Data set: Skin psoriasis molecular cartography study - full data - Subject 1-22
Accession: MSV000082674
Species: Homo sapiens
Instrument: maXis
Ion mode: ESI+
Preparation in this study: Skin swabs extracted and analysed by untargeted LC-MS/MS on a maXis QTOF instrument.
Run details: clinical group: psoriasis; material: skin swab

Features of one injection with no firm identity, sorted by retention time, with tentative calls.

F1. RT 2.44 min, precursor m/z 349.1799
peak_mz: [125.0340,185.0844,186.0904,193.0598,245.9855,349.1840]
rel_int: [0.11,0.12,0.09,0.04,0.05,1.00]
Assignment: Tentative composition C14H30NaO8+. This ion alone may not settle the call.

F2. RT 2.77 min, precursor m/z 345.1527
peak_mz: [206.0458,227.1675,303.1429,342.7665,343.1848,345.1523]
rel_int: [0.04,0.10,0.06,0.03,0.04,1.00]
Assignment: Composition C14H26NaO8+; not identified further. This ion alone may not settle the call.

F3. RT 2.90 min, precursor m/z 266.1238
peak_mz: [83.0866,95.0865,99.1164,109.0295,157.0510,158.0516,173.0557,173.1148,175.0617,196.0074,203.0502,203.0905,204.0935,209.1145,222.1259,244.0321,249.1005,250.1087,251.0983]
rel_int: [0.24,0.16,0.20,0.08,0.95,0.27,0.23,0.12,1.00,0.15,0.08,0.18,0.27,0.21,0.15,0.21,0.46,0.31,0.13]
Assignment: Composition C10H20NO7+; not identified further. A better scan would help confirm this.

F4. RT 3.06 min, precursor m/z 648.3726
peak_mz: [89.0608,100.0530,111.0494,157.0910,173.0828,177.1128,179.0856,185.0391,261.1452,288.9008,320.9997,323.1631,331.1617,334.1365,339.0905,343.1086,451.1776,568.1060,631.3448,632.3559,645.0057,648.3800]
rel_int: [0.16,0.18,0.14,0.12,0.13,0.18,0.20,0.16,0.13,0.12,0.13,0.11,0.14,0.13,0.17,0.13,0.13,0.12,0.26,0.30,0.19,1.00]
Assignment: Precursor loses NH3 to 631.3448. Small ions: 89.0608 C4H9O2+. Commonly read as 89.0608 (polyethylene glycol unit), though other structures fit. Ranked ion formulas (unconfirmed): C33H55NNaO10+ (77% of fragment height).

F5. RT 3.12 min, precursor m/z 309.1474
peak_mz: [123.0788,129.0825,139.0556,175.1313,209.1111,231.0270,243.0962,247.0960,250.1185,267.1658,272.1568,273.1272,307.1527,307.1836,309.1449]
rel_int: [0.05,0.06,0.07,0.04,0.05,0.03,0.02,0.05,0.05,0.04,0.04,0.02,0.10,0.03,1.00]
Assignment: Precursor loses 2 H2O to 273.1272, C6H12O6 to 129.0825.

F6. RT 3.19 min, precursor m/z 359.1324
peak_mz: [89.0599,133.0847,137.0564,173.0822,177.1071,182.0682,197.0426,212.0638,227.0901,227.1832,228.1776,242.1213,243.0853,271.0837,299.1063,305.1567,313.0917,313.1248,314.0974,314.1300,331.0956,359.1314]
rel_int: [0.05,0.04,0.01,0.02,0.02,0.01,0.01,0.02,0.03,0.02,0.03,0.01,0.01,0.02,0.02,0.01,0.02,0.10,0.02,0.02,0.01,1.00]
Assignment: Tentative composition C14H24NaO9+. This ion alone may not settle the call.
Assigned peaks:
  359.1314 precursor
  313.1248 C13H22NaO7+ (loss of CH2O2)
  197.0426 C7H10NaO5+ (loss of C7H14O4)
  137.0564 C6H10NaO2+
  133.0847 C6H13O3+
  89.0599 C4H9O2+

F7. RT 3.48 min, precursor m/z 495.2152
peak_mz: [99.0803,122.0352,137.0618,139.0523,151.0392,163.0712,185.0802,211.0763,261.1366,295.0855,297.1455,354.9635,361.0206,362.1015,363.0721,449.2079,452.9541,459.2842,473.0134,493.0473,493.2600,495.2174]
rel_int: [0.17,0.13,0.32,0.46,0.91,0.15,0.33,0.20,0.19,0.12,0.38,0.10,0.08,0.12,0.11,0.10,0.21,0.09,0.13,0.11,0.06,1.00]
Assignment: Precursor loses CH2O2 to 449.2079. Ranked ion formulas (unconfirmed): C24H35N2O7S+ (69% of fragment height).

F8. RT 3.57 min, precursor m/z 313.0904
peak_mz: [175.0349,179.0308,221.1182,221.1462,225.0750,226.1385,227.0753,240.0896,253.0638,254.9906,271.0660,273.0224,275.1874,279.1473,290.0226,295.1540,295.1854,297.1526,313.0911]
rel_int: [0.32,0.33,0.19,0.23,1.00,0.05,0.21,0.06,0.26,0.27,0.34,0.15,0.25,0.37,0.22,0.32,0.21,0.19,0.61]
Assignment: Tentative composition C12H18NaO8+. A better scan would help confirm this.

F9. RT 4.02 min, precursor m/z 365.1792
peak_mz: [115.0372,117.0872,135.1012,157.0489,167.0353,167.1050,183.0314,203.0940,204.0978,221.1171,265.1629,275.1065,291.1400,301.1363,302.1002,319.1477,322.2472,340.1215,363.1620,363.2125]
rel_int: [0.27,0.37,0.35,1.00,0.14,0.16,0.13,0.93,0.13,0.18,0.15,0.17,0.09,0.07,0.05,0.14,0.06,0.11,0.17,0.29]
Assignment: Composition C16H29O9+; not identified further. This ion alone may not settle the call.

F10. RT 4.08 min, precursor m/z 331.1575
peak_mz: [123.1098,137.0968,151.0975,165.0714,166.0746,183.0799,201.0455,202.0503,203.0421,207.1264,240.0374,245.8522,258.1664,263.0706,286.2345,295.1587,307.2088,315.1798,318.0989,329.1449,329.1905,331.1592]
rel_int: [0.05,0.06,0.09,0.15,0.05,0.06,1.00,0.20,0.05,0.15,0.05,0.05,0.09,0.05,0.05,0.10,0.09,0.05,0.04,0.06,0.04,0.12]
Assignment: Ion C19H24ClN2O+, likely [M+H]+ of C19H23ClN2O; structure open. Class: Benzene and substituted derivatives.
Assigned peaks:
  331.1592 precursor
  201.0455 C13H10Cl+ (loss of C6H14N2O)
  183.0799 C13H11O+ (loss of C6H13ClN2)
  137.0968 C9H13O+ (loss of C10H11ClN2)
Chance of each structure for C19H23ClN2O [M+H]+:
  2-[4-[(4-chlorophenyl)-phenylmethyl]piperazin-1-yl]ethanol, OCCN1CCN(C(c2ccccc2)c2ccc(Cl)cc2)CC1: 14%
  CN1CCN(C(c2ccccc2)c2ccc(Cl)cc2)CC(O)C1 (in silico): 3%
  CN1CCC[N+]([O-])(C(c2ccccc2)c2ccc(Cl)cc2)CC1 (in silico): 3%
  other: 80%

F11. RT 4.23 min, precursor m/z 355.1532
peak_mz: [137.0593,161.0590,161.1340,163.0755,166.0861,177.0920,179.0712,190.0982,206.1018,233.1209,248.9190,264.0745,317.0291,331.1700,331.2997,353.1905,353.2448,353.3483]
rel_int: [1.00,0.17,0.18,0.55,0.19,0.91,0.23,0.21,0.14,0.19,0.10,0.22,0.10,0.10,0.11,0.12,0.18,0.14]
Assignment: Ion C21H23O5+, likely [M+H]+ of C21H22O5; structure open.
Assigned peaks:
  190.0982 C12H14O2+•
  179.0712 C10H11O3+ (loss of C11H12O2)
  177.0920 C11H13O2+ (loss of C10H10O3)
  163.0755 C10H11O2+ (loss of C11H12O3)
  161.0590 C10H9O2+ (loss of C11H14O3)
  137.0593 C8H9O2+

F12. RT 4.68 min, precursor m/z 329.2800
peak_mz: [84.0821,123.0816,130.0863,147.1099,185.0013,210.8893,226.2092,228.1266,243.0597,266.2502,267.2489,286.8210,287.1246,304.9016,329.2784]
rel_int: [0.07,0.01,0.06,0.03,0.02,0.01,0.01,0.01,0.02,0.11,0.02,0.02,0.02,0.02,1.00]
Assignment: Composition C18H37N2O3+; not identified further. A better scan would help confirm this.

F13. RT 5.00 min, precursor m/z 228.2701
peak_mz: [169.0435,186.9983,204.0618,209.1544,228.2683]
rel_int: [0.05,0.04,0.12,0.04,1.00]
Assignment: Tentative composition C15H34N+. A better scan would help confirm this.

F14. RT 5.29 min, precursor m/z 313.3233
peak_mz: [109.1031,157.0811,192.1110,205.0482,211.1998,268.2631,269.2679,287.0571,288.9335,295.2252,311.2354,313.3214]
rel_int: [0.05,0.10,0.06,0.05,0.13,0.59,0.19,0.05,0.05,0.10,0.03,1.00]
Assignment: Ion C19H41N2O+, likely [M+H]+ of C19H40N2O; structure open. A better scan would help confirm this.
Assigned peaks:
  313.3214 precursor
  268.2631 C17H34NO+ (loss of C2H7N)
Chance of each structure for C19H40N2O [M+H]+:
  N-[3-(dimethylamino)propyl]tetradecanamide, CCCCCCCCCCCCCC(=O)NCCCN(C)C: 34%
  N-[2-(dimethylamino)ethyl]pentadecanamide, CCCCCCCCCCCCCCC(=O)NCCN(C)C: 8%
  N-[3-(dimethylamino)propyl]-2-hexyloctanamide, CCCCCCC(CCCCCC)C(=O)NCCCN(C)C: 3%
  N-[2-(dimethylamino)ethyl]-N-methyltetradecanamide, CCCCCCCCCCCCCC(=O)N(C)CCN(C)C: 3%
  other: 52%

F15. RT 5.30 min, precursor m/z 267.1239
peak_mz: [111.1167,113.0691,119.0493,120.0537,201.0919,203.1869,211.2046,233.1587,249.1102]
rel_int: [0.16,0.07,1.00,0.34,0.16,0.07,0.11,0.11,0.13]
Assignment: Tentative composition C14H19O5+.
Assigned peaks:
  249.1102 C14H17O4+ (loss of H2O)
  201.0919 C13H13O2+ (loss of CH6O3)
  119.0493 C8H7O+ (loss of C6H12O4)
  111.1167 C8H15+ (loss of C6H4O5)

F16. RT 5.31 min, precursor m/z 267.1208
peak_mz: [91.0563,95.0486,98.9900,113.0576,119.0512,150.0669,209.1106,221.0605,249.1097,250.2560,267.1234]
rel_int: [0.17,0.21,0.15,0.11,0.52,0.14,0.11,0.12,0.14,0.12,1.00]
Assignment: Composition C14H19O5+; not identified further. A better scan would help confirm this.

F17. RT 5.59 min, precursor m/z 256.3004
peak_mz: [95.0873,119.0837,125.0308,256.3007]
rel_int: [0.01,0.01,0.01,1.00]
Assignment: Composition C17H38N+; not identified further. A better scan would help confirm this.

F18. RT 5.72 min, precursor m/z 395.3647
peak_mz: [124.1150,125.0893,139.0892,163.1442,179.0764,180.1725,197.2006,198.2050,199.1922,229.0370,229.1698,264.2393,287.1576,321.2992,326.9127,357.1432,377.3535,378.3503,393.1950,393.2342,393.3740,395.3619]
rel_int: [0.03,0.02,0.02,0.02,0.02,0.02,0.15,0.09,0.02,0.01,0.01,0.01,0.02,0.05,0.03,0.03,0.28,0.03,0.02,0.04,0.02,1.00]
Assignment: Composition C24H47N2O2+; not identified further. A better scan would help confirm this.
Assigned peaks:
  395.3619 precursor
  377.3535 C24H45N2O+ (loss of H2O)
  197.2006 C12H25N2+ (loss of C12H22O2)
  163.1442 C7H19N2O2+
Chance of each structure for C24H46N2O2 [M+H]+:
  1,14-diazacyclohexacosane-2,15-dione, O=C1CCCCCCCCCCCNC(=O)CCCCCCCCCCCN1: 17%
  other: 83%

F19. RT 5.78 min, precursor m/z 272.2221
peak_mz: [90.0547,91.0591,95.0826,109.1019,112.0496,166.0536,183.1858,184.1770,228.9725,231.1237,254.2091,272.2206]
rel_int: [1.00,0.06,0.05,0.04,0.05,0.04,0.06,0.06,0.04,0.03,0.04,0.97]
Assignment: Ion C15H30NO3+, likely [M+H]+ of C15H29NO3; structure open. Class: Carboxylic acids and derivatives. A better scan would help confirm this.
Assigned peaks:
  272.2206 precursor
  109.1019 C8H13+ (loss of C7H17NO3)
  90.0547 C3H8NO2+ (loss of C12H22O)
Chance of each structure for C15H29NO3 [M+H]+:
  N-Dodecanoyl-N-methylglycine, CCCCCCCCCCCC(=O)N(C)CC(=O)O: 37%
  2-(dodecanoylamino)propanoic acid, CCCCCCCCCCCC(=O)NC(C)C(=O)O: 12%
  3-(dodecanoylamino)propanoic acid, CCCCCCCCCCCC(=O)NCCC(=O)O: 4%
  other: 47%

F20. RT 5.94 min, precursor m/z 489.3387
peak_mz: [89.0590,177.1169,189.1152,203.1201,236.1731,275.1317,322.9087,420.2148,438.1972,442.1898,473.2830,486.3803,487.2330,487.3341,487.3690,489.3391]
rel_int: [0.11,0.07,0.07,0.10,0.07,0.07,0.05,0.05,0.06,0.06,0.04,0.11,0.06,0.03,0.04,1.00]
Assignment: Composition C24H50NaO8+; not identified further. This ion alone may not settle the call.

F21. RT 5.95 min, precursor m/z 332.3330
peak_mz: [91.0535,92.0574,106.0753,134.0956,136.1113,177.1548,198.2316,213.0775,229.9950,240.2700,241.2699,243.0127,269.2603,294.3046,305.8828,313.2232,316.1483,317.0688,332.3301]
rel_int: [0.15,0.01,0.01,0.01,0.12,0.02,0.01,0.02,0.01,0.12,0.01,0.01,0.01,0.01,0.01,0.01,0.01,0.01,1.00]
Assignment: Tentatively Benzyl-dimethyl-tetradecylammonium, CCCCCCCCCCCCCC[N+](C)(C)Cc1ccccc1 or a related isomer (C23H42N, [M]+). Class: Benzene and substituted derivatives. A better scan would help confirm this.
Assigned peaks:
  332.3301 precursor
  240.2700 C16H34N+ (loss of C7H8)
  136.1113 C9H14N+ (loss of C14H28)
  134.0956 C9H12N+ (loss of C14H30)
  91.0535 C7H7+
Chance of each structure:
  Benzyl-dimethyl-tetradecylammonium, CCCCCCCCCCCCCC[N+](C)(C)Cc1ccccc1 as [M]+: 59%
  N-benzylhexadecan-1-amine, CCCCCCCCCCCCCCCCNCc1ccccc1 as [M+H]+: 6%
  Piptamine(antibiotic), CCCCCCCCCCCCCCCN(C)Cc1ccccc1 as [M+H]+: 4%
  other: 31%

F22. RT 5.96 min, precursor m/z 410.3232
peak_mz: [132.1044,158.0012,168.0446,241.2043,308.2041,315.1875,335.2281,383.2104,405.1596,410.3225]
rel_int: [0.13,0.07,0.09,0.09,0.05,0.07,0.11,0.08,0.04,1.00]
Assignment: Tentative composition C24H44NO4+. A better scan would help confirm this.
